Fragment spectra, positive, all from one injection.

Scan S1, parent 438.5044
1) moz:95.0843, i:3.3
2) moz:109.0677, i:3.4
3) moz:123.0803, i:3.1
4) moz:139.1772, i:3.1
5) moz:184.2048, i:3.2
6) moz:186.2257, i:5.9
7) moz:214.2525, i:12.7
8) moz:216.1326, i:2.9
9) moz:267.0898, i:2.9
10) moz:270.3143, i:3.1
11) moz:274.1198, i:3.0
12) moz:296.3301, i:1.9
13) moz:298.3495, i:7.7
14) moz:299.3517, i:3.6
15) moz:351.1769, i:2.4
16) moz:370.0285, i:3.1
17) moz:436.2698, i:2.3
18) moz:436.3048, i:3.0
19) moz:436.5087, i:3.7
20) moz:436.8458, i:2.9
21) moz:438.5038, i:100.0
Best ion formula, uncertain: C30H64N+. Elutes at 9.3 min.

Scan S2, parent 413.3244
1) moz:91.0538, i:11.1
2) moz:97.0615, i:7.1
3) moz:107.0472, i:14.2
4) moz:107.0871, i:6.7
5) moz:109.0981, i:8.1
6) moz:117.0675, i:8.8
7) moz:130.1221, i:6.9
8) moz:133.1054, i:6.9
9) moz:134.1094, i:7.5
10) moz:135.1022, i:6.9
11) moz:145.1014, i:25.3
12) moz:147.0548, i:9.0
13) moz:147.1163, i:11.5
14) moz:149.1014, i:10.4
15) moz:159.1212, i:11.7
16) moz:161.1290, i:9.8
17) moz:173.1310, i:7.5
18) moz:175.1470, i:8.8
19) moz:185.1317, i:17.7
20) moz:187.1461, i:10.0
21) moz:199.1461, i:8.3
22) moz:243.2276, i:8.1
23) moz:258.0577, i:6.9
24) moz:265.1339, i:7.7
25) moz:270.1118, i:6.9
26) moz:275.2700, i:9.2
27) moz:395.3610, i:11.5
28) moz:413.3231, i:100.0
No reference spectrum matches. No formula scored well. Small ions: 147.1163 C11H15+, 145.1014 C11H13+, 135.1022 C6H15O3+, 91.0538 C7H7+. Commonly read as 91.0538 (benzyl or tropylium), though other structures fit. Elutes at 7.3 min.

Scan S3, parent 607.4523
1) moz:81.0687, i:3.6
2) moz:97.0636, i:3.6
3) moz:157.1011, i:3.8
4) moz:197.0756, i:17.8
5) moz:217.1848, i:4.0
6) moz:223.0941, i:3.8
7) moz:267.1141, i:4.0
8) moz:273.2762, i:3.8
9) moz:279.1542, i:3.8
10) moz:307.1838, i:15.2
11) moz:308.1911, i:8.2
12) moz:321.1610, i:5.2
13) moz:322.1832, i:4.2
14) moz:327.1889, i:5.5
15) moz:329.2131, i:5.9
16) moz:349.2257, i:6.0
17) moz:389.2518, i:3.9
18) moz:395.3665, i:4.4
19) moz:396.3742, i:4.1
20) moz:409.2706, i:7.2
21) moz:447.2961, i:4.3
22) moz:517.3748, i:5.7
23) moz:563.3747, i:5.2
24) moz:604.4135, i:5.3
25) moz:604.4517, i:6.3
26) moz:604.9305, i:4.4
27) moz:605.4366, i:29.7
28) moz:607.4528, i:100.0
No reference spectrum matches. No formula scored well. Small ions: 157.1011 C12H13+. Elutes at 9.0 min.

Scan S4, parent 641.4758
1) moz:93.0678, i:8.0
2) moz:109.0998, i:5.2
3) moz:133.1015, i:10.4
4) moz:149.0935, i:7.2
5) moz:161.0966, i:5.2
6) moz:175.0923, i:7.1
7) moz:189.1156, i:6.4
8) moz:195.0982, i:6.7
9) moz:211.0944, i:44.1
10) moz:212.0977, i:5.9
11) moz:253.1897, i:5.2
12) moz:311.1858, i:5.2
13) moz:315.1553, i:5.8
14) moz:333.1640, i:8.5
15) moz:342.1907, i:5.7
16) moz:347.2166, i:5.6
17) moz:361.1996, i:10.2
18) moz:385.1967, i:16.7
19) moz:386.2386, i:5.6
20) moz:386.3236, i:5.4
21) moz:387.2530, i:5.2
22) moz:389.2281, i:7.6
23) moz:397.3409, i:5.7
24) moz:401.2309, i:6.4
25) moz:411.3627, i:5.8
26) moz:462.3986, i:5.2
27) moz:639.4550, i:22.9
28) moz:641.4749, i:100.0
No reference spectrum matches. No formula scored well. Small ions: 133.1015 C10H13+. Elutes at 8.8 min.

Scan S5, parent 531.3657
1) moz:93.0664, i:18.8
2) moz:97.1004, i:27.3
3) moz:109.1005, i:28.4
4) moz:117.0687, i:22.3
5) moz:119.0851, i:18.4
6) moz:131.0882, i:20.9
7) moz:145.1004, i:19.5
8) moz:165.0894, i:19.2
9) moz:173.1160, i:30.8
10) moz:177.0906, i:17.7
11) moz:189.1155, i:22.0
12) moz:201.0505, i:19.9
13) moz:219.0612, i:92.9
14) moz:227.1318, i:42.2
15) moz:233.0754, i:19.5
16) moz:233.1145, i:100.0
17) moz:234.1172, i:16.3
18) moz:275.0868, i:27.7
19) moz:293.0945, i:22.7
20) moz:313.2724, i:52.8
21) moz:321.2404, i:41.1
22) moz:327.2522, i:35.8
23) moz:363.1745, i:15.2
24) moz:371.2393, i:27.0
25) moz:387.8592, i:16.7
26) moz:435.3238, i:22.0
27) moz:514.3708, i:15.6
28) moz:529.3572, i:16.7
Best ion formula, uncertain: C30H52NaO6+. Elutes at 7.5 min.

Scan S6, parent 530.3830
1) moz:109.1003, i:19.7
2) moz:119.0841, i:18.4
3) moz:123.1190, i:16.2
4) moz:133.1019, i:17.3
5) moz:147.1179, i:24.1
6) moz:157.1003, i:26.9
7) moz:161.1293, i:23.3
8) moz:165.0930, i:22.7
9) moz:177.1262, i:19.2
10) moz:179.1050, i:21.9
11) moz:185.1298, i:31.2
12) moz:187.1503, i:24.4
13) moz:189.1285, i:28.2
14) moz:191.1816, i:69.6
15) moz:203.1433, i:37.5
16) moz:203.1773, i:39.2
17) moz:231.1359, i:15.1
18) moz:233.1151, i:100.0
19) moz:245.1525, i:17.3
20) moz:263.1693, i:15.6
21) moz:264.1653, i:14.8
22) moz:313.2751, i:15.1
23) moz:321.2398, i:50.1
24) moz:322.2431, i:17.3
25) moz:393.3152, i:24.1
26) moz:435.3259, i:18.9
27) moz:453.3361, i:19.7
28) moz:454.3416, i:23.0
Ion formula C32H52NO5+; adduct and structure open. A better scan would help confirm this. Elutes at 7.5 min.

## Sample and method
Source: Homo sapiens
Instrument: maXis
Preparation in this study: Skin sampled with 50% ethanol-soaked cotton swabs, extracted with 100% methanol, internal standards sulfamethizole and sulfachloropyridazine; reverse-phase C18 LC-MS, ESI positive, maXis Impact HD.
This injection: extract: methanol 100%; treatment: immunosuppressant therapy after organ transplant; clinical group: transplant recipients, chronic illness; method: reverse phase C18, ESI positive, maXis Impact HD; side: Left; material: face skin swab; time: lab visit
Project: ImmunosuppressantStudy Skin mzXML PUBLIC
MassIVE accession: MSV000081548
